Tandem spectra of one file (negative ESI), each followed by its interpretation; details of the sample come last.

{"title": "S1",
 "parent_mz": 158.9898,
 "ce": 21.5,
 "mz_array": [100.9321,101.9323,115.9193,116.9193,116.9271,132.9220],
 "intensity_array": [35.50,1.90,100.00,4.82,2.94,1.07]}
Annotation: Reads as inorganic or metal-containing ion. The spectrum may be mixed. tR 795 s.

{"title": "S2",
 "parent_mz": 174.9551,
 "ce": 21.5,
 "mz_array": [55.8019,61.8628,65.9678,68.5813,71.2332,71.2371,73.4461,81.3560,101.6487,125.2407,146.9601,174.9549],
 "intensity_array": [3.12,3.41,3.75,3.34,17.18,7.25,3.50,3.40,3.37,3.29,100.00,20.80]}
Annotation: Reads as inorganic or metal-containing ion. This scan alone may not settle the call. tR 789 s.

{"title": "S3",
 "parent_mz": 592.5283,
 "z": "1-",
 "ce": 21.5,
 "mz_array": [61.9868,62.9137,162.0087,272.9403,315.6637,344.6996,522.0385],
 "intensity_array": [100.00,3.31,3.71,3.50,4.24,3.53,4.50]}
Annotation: Reads as inorganic or metal-containing ion. tR 786 s.

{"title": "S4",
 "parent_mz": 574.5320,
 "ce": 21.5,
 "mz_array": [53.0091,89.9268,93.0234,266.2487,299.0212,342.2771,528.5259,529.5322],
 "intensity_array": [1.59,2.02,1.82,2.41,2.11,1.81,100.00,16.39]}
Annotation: Reads as inorganic or metal-containing ion. This scan alone may not settle the call. tR 795 s.

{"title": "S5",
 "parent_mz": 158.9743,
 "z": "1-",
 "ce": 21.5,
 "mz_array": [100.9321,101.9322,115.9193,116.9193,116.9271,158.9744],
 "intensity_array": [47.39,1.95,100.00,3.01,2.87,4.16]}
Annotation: Reads as inorganic or metal-containing ion. tR 797 s.

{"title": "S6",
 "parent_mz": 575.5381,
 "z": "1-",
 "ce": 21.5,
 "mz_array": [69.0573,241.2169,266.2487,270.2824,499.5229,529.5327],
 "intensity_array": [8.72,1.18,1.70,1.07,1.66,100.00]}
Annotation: Reads as inorganic or metal-containing ion. This scan alone may not settle the call. tR 792 s.

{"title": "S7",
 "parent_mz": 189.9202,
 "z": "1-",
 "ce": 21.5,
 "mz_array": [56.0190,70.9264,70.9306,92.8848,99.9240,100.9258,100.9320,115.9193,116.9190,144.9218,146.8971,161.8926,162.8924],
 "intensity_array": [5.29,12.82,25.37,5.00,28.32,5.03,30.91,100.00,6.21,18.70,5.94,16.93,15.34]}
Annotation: Reads as inorganic or metal-containing ion. tR 796 s.

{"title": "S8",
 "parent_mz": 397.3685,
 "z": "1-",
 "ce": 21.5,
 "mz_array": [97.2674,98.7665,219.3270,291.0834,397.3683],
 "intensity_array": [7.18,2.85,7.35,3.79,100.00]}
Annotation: Ion formula probably C25H49O3-. This scan alone may not settle the call. tR 790 s.

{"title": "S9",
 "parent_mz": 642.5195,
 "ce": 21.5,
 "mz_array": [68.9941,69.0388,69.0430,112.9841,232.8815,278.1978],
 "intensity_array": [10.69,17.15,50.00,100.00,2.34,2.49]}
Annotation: Reads as inorganic or metal-containing ion. This scan alone may not settle the call. tR 786 s.

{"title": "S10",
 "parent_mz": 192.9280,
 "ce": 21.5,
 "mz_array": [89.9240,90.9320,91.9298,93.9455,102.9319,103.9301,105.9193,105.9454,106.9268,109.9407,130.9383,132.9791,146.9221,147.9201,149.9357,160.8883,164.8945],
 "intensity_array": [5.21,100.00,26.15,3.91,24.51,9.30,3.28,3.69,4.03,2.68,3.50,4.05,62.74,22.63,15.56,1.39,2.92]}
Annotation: Reads as inorganic or metal-containing ion. tR 791 s.

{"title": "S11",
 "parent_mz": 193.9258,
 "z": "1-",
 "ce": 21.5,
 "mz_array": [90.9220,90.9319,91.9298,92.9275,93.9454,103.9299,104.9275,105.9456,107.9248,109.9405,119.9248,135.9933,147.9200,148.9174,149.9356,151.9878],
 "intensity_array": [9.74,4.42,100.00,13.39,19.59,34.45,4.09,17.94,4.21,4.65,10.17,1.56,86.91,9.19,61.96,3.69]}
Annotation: Reads as inorganic or metal-containing ion. tR 791 s.

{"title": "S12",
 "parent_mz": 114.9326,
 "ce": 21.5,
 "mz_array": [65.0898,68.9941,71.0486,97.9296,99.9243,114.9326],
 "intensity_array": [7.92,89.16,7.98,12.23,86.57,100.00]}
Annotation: Reads as inorganic or metal-containing ion. This scan alone may not settle the call. The spectrum may be mixed. tR 796 s.

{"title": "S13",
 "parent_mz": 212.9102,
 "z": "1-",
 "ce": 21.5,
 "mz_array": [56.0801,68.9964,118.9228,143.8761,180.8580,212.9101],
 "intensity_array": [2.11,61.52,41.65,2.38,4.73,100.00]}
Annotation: Reads as inorganic or metal-containing ion. This scan alone may not settle the call. tR 797 s.

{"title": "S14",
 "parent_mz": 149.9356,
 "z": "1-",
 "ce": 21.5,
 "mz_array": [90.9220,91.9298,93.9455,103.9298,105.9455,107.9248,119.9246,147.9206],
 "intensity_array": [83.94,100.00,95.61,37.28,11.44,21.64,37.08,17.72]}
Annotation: Reads as inorganic or metal-containing ion. tR 794 s.

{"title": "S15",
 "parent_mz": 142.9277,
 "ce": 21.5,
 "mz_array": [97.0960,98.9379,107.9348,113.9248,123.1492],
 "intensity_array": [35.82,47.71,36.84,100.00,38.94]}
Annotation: Reads as inorganic or metal-containing ion. tR 794 s.

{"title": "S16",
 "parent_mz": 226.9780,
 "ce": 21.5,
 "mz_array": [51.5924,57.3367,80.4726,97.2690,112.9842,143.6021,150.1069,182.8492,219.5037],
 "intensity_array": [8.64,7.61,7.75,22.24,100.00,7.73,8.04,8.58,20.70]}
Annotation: Reads as inorganic or metal-containing ion. This scan alone may not settle the call. tR 790 s.

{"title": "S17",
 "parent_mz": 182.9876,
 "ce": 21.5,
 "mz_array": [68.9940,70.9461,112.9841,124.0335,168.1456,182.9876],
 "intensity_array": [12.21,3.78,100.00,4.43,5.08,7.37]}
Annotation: Reads as inorganic or metal-containing ion. This scan alone may not settle the call. tR 790 s.

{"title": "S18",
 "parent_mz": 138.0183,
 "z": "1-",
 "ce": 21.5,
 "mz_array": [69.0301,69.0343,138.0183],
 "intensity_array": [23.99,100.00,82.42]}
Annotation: Reads as inorganic or metal-containing ion. This scan alone may not settle the call. tR 796 s.

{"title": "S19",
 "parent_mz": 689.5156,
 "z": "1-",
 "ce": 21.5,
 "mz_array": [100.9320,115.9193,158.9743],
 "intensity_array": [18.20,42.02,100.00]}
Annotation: Reads as inorganic or metal-containing ion. tR 794 s.

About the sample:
Organism or sample type: Solanum lycopersicum
Mass spectrometer: Thermo Q Exactive Plus Orbitrap
Strain: Moneymaker
Method: C30 reversed phase, negative mode
Extract: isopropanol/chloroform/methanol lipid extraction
Treatment: control (no waterlogging)
Material: roots
Sample: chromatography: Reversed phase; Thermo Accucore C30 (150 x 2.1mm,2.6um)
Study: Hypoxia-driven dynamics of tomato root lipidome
